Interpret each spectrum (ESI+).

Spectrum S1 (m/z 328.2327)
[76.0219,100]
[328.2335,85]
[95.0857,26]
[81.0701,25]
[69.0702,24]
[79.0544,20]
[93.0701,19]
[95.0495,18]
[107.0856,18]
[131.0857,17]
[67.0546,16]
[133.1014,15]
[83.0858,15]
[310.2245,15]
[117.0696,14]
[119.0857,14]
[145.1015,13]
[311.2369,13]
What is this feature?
Ion formula probably C14H34NO7+. The call may need more than this one scan. Retention time: 368 s.
Candidates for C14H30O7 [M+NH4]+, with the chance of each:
- CCOCCOCCOCCOCCOCCOCCO: 0.38
- something else: 0.62

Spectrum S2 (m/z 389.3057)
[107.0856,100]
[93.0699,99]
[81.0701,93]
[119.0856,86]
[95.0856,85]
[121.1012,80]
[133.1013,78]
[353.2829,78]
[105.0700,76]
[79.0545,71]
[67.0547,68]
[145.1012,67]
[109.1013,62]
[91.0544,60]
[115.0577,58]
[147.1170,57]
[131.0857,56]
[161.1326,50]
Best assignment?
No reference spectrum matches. No formula scored well. Small ions: 107.0856 C8H11+, 93.0699 C7H9+, 81.0701 C6H9+. Retention time: 368 s.

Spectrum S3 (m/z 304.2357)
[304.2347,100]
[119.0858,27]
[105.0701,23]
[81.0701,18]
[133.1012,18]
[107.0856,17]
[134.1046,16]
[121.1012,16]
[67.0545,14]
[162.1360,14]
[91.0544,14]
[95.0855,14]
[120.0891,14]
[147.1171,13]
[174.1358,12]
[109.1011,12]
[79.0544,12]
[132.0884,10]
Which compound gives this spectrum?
Ion formula probably C20H31O2+. What was isolated is the M+1 isotope of that ion. Retention time: 371 s.

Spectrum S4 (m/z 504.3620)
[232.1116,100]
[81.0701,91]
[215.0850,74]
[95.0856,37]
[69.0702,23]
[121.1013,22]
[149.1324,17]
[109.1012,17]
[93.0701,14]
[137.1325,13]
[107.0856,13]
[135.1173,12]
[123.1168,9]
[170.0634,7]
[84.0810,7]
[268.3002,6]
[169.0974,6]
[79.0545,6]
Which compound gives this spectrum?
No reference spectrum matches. Candidate ion formulas, none certain: C29H50N3O2S+ 0.19. Small ions: 95.0856 C7H11+, 81.0701 C6H9+, 69.0702 C5H9+. Retention time: 372 s.

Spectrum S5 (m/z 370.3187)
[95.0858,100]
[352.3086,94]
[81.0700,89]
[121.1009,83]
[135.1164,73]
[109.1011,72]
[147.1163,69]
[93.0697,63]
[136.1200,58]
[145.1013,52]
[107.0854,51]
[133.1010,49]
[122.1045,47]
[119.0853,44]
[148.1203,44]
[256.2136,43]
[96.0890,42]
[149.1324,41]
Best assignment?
Ion formula probably C26H41O+. What was isolated is the M+1 isotope of that ion. Retention time: 373 s.

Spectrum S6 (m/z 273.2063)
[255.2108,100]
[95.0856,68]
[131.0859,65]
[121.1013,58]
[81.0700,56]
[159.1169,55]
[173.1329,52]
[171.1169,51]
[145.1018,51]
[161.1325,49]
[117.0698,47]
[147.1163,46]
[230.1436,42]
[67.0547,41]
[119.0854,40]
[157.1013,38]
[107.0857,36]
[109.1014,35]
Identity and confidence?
Ion formula probably C15H29O4+. Retention time: 374 s.

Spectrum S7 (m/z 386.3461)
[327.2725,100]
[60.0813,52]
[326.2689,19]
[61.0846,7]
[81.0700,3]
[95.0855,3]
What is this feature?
Ion formula probably C22H45N2O3+. What was isolated is the M+1 isotope of that ion. Retention time: 375 s.

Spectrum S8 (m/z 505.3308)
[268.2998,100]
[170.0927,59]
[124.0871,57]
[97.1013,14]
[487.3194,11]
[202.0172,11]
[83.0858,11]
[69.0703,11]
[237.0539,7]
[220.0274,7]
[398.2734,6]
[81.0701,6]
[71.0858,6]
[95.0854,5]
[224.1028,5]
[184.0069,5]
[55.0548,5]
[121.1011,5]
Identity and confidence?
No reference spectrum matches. No formula scored well. Precursor loses H2O to 487.3194. Small ions: 170.0927 C7H12N3O2+, 124.0871 C6H10N3+, 97.1013 C7H13+. Retention time: 375 s.

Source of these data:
Source given for the study: environmental samples
Acquired on: Q Exactive
Study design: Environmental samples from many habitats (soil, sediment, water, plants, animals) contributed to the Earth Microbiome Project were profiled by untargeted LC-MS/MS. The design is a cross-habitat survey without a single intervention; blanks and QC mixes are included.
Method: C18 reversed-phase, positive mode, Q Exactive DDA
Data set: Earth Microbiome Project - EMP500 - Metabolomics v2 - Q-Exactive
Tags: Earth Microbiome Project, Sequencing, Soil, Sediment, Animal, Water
